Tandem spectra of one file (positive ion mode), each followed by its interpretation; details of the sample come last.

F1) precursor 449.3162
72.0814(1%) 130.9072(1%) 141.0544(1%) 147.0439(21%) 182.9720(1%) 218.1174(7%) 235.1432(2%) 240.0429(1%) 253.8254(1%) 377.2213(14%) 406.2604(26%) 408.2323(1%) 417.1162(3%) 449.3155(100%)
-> Best ion formula, uncertain: C29H41N2O2+. RT 393 s.

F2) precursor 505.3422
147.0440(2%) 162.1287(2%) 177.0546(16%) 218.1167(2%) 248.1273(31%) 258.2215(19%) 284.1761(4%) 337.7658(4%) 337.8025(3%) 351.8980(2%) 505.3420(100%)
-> Best ion formula, uncertain: C32H45N2O3+. RT 393 s.

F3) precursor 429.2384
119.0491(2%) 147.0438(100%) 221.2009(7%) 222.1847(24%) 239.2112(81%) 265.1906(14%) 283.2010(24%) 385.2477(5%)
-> Best ion formula, uncertain: C27H34NaO3+. This ion alone may not settle the call. RT 393 s.

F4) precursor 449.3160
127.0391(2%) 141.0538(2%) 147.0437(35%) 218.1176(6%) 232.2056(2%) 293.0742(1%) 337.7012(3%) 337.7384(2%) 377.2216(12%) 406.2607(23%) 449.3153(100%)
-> Best ion formula, uncertain: C29H41N2O2+. (p = 0.54). RT 394 s.
Annotated peaks: 449.3153 precursor; 406.2607 C26H34N2O2+•; 377.2216 C24H29N2O2+ loss of C5H12; 232.2056 C16H26N+; 218.1176 C13H16NO2+; 147.0437 C9H7O2+

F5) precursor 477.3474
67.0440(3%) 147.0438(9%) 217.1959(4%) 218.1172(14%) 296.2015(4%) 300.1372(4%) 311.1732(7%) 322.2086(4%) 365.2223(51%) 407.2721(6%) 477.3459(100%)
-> Best ion formula, uncertain: C31H45N2O2+. (p = 0.68). RT 395 s.
Annotated peaks: 477.3459 precursor; 365.2223 C23H29N2O2+; 296.2015 C20H26NO+; 218.1172 C13H16NO2+; 217.1959 C16H25+; 147.0438 C9H7O2+

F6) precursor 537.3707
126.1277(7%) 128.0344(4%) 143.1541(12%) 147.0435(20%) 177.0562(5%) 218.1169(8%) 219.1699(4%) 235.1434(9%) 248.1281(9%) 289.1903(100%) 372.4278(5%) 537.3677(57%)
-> Small ions: 143.1541 C8H19N2+, 126.1277 C8H16N+. RT 395 s.

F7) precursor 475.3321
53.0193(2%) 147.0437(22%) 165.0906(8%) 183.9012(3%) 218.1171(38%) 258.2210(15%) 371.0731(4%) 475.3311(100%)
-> Ranked ion formulas (unconfirmed): C31H43N2O2+, score 0.64. Top candidate: [M+H]+ of C31H42N2O2. Assuming C31H43N2O2+: assigned ions: 258.2210 C18H28N+, 218.1171 C13H16NO2+, 165.0906 C10H13O2+, 147.0437 C9H7O2+. RT 395 s.

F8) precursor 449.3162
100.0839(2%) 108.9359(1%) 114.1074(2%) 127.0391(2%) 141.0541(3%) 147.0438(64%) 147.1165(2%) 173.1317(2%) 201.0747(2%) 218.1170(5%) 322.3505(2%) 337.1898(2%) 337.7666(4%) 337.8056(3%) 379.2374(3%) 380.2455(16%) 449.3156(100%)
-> Ranked ion formulas (unconfirmed): C29H41N2O2+, score 0.49. RT 395 s.

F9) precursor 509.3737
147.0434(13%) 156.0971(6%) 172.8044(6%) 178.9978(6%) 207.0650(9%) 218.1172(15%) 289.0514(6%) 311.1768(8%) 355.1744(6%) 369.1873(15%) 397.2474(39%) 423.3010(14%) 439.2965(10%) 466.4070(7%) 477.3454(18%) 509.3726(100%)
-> Best ion formula, uncertain: C32H49N2O3+. A better scan would help confirm this. RT 396 s.

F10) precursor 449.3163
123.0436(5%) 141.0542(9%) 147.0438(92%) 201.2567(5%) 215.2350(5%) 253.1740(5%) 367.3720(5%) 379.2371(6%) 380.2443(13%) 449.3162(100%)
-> Ranked ion formulas (unconfirmed): C29H41N2O2+, score 0.27. RT 396 s.

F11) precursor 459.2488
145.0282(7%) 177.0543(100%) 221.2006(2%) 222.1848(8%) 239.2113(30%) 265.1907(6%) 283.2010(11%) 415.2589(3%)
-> Likely formula C25H34N2O6 ([M+H]+, ion C25H35N2O6+). (p = 0.78). RT 397 s.
Annotated peaks: 283.2010 C15H27N2O3+; 265.1907 C15H25N2O2+; 239.2113 C14H27N2O+; 222.1848 C14H24NO+; 177.0543 C10H9O3+; 145.0282 C9H5O2+

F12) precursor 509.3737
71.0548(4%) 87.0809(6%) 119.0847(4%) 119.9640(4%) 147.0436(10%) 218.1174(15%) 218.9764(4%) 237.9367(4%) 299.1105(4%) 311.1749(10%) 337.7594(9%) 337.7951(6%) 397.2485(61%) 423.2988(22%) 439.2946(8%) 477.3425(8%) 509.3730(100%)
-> Best ion formula, uncertain: C32H49N2O3+. A better scan would help confirm this. (p = 0.76). RT 397 s.
Annotated peaks: 509.3730 precursor; 439.2946 C27H39N2O3+ loss of C5H10; 397.2485 C24H33N2O3+; 311.1749 C19H23N2O2+; 218.1174 C13H16NO2+; 147.0436 C9H7O2+; 119.0847 C9H11+; 87.0809 C5H11O+

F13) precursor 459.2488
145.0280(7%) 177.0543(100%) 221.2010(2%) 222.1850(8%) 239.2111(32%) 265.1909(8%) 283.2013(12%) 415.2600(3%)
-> Likely formula C25H34N2O6 ([M+H]+, ion C25H35N2O6+). (p = 0.78). RT 397 s.
Annotated peaks: 283.2013 C15H27N2O3+; 265.1909 C15H25N2O2+; 239.2111 C14H27N2O+; 222.1850 C14H24NO+; 177.0543 C10H9O3+; 145.0280 C9H5O2+

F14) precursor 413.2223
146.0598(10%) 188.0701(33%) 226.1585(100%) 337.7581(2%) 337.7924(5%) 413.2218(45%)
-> Likely formula C27H28N2O2 ([M+H]+, ion C27H29N2O2+). (p = 0.71). RT 398 s.
Annotated peaks: 413.2218 precursor; 226.1585 C16H20N+; 188.0701 C11H10NO2+; 146.0598 C9H8NO+
Candidates for C27H28N2O2 [M+H]+, with the chance of each: O=C(O)C(Cc1c[nH]c2ccccc12)NCCCC(c1ccccc1)c1ccccc1 (in silico) 0.16; not listed 0.84

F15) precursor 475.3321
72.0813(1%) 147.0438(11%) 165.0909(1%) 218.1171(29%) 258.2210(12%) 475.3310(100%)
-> Ranked ion formulas (unconfirmed): C31H43N2O2+, score 0.71. Top candidate: [M+H]+ of C31H42N2O2. Assuming C31H43N2O2+: assigned ions: 258.2210 C18H28N+, 218.1171 C13H16NO2+, 147.0438 C9H7O2+. RT 399 s.

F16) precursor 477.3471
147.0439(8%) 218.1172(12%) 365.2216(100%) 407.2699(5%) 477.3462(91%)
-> Best ion formula, uncertain: C31H45N2O2+. (p = 0.68). RT 399 s.
Annotated peaks: 477.3462 precursor; 407.2699 C26H35N2O2+ loss of C5H10; 365.2216 C23H29N2O2+; 218.1172 C13H16NO2+; 147.0439 C9H7O2+

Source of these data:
Organism: Citrus limonia
Acquired on: Orbitrap Fusion
Study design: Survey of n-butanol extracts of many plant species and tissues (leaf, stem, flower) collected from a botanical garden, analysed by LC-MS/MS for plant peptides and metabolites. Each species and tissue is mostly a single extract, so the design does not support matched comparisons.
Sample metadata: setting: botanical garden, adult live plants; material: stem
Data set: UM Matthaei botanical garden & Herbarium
